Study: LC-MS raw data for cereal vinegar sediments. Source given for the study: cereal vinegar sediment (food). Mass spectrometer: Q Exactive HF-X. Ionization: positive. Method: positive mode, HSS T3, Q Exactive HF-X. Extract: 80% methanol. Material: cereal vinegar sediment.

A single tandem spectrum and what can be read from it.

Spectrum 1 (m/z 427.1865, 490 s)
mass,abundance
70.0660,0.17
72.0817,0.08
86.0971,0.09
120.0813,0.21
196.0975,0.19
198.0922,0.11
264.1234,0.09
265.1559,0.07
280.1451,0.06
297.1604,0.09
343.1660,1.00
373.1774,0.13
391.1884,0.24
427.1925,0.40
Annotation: Tentative formulas, best first: C23H27N2O6+ (96% of fragment height). Top candidate: [M+H]+ of C23H26N2O6. Under C23H27N2O6+: fragments: 343.1660 C19H23N2O4+, 196.0975 C10H14NO3+, 120.0813 C8H10N+, 70.0660 C4H8N+.
